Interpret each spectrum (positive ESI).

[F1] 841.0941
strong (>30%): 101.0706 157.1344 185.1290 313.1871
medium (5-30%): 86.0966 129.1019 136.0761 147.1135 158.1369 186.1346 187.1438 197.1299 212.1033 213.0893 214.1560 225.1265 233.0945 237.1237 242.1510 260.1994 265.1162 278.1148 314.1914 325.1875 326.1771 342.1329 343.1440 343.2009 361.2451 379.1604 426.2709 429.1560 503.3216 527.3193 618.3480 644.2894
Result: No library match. Formula: undetermined. Low-mass fragments fit 157.1344 C8H17N2O+, 136.0761 C8H10NO+, 101.0706 C4H9N2O+, 86.0966 C5H12N+. Retention time: 4.1 min.

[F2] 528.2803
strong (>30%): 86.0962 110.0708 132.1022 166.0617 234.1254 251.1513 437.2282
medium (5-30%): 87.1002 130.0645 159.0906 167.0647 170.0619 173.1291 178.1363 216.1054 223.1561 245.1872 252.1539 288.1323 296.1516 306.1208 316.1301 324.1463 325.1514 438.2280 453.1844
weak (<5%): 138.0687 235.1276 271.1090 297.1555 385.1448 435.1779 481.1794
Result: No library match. Formula: undetermined. Low-mass fragments fit 132.1022 C6H14NO2+, 130.0645 C9H8N+, 110.0708 C5H8N3+, 86.0962 C5H12N+. Retention time: 4.3 min.

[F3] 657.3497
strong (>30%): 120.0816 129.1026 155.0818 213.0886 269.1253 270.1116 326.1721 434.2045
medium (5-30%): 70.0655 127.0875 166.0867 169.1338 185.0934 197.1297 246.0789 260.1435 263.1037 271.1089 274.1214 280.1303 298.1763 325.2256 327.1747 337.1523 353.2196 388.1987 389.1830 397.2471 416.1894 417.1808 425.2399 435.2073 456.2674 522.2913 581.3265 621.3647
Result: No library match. Formula: undetermined. Low-mass fragments fit 169.1338 C9H17N2O+, 155.0818 C7H11N2O2+, 129.1026 C6H13N2O+, 127.0875 C6H11N2O+, 120.0816 C8H10N+, 70.0655 C4H8N+. Retention time: 4.3 min.

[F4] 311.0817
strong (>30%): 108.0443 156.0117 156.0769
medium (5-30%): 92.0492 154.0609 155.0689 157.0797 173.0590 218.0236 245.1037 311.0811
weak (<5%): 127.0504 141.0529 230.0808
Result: Likely Sulfadimethoxine, COc1cc(NS(=O)(=O)c2ccc(N)cc2)nc(OC)n1 (C12H14N4O4S, [M+H]+). Likely class: Benzene and substituted derivatives. Retention time: 4.5 min.
Peaks:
- 92.0492 = C6H6N+ (piece *c1ccc(N)cc1)
- 108.0443 = C6H6NO+
- 127.0504 = C5H7N2O2+
- 154.0609 = C6H8N3O2+ (piece *Nc1cc(OC)nc(OC)n1)
- 156.0117 = C6H6NO2S+ (piece *S(=O)(=O)c1ccc(N)cc1)
- 156.0769 = C6H10N3O2+ (piece *Nc1cc(OC)nc(OC)n1)
- 218.0236 = C6H8N3O4S+ (piece *S(=O)(=O)Nc1cc(OC)nc(OC)n1)
- 245.1037 = C12H13N4O2+
- 311.0811 = C12H15N4O4S+ precursor
Candidates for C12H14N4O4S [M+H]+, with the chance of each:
- 0.79 Sulfadimethoxine, COc1cc(NS(=O)(=O)c2ccc(N)cc2)nc(OC)n1
- 0.09 sulphamoprine, COc1cc(OC)nc(NS(=O)(=O)c2ccc(N)cc2)n1
- 0.05 Sulfadoxine, COc1ncnc(NS(=O)(=O)c2ccc(N)cc2)c1OC
- 0.07 not listed

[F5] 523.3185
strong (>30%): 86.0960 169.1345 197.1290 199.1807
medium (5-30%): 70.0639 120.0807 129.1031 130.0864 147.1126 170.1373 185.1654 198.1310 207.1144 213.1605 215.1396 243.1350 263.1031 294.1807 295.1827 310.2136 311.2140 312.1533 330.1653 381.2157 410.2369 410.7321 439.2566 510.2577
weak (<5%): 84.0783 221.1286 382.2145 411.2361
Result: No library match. Formula: undetermined. Low-mass fragments fit 147.1126 C6H15N2O2+, 130.0864 C6H12NO2+, 129.1031 C6H13N2O+, 120.0807 C8H10N+, 86.0960 C5H12N+. Retention time: 4.5 min.

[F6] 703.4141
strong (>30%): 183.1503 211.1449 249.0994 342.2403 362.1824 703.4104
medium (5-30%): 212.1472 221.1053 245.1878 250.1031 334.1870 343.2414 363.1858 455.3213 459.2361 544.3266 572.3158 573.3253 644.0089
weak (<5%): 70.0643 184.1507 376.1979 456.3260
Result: Likely formula C34H54N8O8 ([M+H]+, ion C34H55N8O8+). Likely class: Polypeptides. Retention time: 4.5 min.
Peaks:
- 70.0643 = C4H8N+
- 211.1449 = C11H19N2O2+
- 221.1053 = C12H15NO3+•
- 245.1878 = C15H23N3+•
- 703.4104 = C34H55N8O8+ precursor

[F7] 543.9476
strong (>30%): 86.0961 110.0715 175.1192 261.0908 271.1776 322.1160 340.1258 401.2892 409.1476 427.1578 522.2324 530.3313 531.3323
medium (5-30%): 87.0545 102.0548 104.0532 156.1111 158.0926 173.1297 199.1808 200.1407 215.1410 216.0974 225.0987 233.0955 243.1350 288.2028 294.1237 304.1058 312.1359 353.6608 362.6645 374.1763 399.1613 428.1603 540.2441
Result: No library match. Formula: undetermined. Low-mass fragments fit 102.0548 C4H8NO2+, 86.0961 C5H12N+. Retention time: 4.6 min.

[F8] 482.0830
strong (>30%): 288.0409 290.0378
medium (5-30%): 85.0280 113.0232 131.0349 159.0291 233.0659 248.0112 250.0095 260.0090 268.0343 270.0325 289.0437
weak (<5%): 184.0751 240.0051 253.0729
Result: Ion formula probably C19H20ClF3NO8+. Retention time: 5.1 min.
Peaks:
- 85.0280 = C4H5O2+
- 113.0232 = C5H5O3+
- 131.0349 = C5H7O4+
- 184.0751 = C12H10NO+
- 253.0729 = C9H14FO7+
- 260.0090 = C11H6ClF3NO+
- 270.0325 = C12H10ClFNO3+
- 290.0378 = C12H11ClF2NO3+

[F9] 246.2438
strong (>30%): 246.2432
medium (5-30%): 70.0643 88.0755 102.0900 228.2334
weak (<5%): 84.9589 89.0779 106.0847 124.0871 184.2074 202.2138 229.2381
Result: Ion formula C14H32NO2+; adduct and structure open. A better scan would help confirm this. Retention time: 5.1 min.
Peaks:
- 228.2334 = C14H30NO+
- 246.2432 = C14H32NO2+ precursor

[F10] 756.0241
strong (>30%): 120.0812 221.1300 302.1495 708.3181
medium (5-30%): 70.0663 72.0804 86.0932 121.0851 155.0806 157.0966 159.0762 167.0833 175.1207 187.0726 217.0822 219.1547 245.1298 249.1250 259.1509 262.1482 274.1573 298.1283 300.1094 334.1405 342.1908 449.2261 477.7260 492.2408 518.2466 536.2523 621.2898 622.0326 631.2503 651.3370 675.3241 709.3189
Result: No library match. Formula: undetermined. Low-mass fragments fit 159.0762 C6H11N2O3+, 120.0812 C8H10N+, 72.0804 C4H10N+. Retention time: 5.1 min.

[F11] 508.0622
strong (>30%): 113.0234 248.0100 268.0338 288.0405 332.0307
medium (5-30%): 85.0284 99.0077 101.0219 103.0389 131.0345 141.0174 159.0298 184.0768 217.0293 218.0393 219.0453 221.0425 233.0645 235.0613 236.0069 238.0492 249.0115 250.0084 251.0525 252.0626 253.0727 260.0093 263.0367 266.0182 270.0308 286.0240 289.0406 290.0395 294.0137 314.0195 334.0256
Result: Likely formula C20H17ClF3NO9 ([M+H]+, ion C20H18ClF3NO9+). Retention time: 5.4 min.
Peaks:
- 85.0284 = C4H5O2+
- 99.0077 = C4H3O3+
- 103.0389 = C4H7O3+
- 113.0234 = C5H5O3+
- 131.0345 = C5H7O4+
- 141.0174 = C6H5O4+
- 184.0768 = C9H11FNO2+
- 221.0425 = C9H8F3O3+
- 236.0069 = C12H5ClF2N+
- 238.0492 = C14H8NO3+
- 248.0100 = C12H7ClNO3+
- 253.0727 = C9H14FO7+
- 260.0093 = C11H6ClF3NO+
- 270.0308 = C15H9ClNO2+
- 286.0240 = C13H8ClF3NO+
- 288.0405 = C13H10ClF3NO+
Candidates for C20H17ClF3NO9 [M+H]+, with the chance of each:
- 0.47 O=C1Nc2c(OC3OC(C(=O)O)C(O)C(O)C3O)cc(Cl)cc2C(C#CC2CC2)(C(F)(F)F)O1
- 0.03 O=C1Nc2cc(OC3OC(C(=O)O)C(O)C(O)C3O)c(Cl)cc2C(C#CC2CC2)(C(F)(F)F)O1 (in silico)
- 0.50 not listed

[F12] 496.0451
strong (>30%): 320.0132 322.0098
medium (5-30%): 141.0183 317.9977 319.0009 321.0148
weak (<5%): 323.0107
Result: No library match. Formula: undetermined. Mass differences fit C6H8O6 to 320.0132. Retention time: 5.6 min.

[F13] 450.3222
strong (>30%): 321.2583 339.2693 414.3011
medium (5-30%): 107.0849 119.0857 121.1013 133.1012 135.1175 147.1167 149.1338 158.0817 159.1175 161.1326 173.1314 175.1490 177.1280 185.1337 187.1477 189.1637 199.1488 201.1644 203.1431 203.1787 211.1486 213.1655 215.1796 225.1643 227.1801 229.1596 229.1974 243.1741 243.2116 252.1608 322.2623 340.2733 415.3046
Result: Likely Glycoursodeoxycholic acid, CC(CCC(=O)NCC(=O)O)C1CCC2C3C(O)CC4CC(O)CCC4(C)C3CCC12C (C26H43NO5, [M+H]+). Retention time: 6.0 min.
Peaks:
- 107.0849 = C8H11+
- 119.0857 = C9H11+
- 121.1013 = C9H13+
- 133.1012 = C10H13+
- 135.1175 = C10H15+
- 147.1167 = C11H15+
- 158.0817 = C7H12NO3+ (piece *C(C)CCC(=O)NCC(=O)O)
- 159.1175 = C12H15+
- 161.1326 = C12H17+
- 175.1490 = C13H19+
- 177.1280 = C12H17O+
- 187.1477 = C14H19+
- 189.1637 = C14H21+
- 199.1488 = C15H19+
- 201.1644 = C15H21+
- 203.1431 = C14H19O+
- 203.1787 = C15H23+
- 211.1486 = C16H19+
- 215.1796 = C16H23+
- 225.1643 = C17H21+
- 227.1801 = C17H23+
- 229.1596 = C16H21O+
- 243.1741 = C17H23O+
- 243.2116 = C18H27+
- 252.1608 = C14H22NO3+
- 321.2583 = C24H33+
- 339.2693 = C24H35O+
- 414.3011 = C26H40NO3+
Candidates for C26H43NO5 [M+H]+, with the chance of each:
- 0.82 Glycoursodeoxycholic acid, CC(CCC(=O)NCC(=O)O)C1CCC2C3C(O)CC4CC(O)CCC4(C)C3CCC12C
- 0.03 glycodeoxycholic acid, CC(CCC(=O)NCC(=O)O)C1CCC2C3CCC4CC(O)CCC4(C)C3CC(O)C12C
- 0.15 not listed

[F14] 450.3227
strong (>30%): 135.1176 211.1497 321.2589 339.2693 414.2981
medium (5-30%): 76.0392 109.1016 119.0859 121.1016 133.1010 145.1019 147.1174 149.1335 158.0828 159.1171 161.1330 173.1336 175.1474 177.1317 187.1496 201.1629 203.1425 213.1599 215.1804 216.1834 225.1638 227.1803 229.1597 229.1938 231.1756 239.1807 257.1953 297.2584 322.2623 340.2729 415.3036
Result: Ion formula C26H44NO5+; adduct and structure open. Retention time: 6.0 min.
Peaks:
- 76.0392 = C2H6NO2+
- 109.1016 = C8H13+
- 119.0859 = C9H11+
- 121.1016 = C9H13+
- 133.1010 = C10H13+
- 135.1176 = C10H15+
- 145.1019 = C11H13+
- 147.1174 = C11H15+
- 149.1335 = C11H17+
- 159.1171 = C12H15+
- 161.1330 = C12H17+
- 173.1336 = C13H17+
- 175.1474 = C13H19+
- 201.1629 = C15H21+
- 203.1425 = C14H19O+
- 215.1804 = C16H23+
- 225.1638 = C17H21+
- 227.1803 = C17H23+
- 229.1597 = C16H21O+
- 231.1756 = C16H23O+
- 239.1807 = C18H23+
- 297.2584 = C22H33+
- 321.2589 = C24H33+
- 339.2693 = C24H35O+

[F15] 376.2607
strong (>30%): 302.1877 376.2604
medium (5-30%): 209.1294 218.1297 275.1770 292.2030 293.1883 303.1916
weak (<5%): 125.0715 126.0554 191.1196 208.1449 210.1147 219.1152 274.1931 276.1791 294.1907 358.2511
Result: Likely CC(C)(C)C(=O)Nc1cc(NC(=O)C(C)(C)C)cc(NC(=O)C(C)(C)C)c1 (C21H33N3O3, [M+H]+). Likely class: Benzene and substituted derivatives. Retention time: 6.1 min.
Peaks:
- 125.0715 = C6H9N2O+
- 126.0554 = C6H8NO2+
- 208.1449 = C11H18N3O+
- 209.1294 = C11H17N2O2+
- 218.1297 = C12H16N3O+
- 275.1770 = C16H23N2O2+ (piece *c1cc(NC(=O)C(C)(C)C)cc(NC(=O)C(C)(C)C)c1)
- 292.2030 = C16H26N3O2+ (piece *Nc1cc(NC(=O)C(C)(C)C)cc(NC(=O)C(C)(C)C)c1)
- 293.1883 = C19H23N3+•
- 376.2604 = C21H34N3O3+ precursor
Candidates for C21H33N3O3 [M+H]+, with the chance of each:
- 0.71 CC(C)(C)C(=O)Nc1cc(NC(=O)C(C)(C)C)cc(NC(=O)C(C)(C)C)c1
- 0.29 not listed

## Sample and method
Organism or sample type: Homo sapiens
Instrument: maXis
Method: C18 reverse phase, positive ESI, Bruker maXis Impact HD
Clinical group: AIDS
Material: blood plasma
Extract: ethanol-water (9:1)
Title: U19 - HNRC Plasma HIV and Depression - Updated Project - ReDU
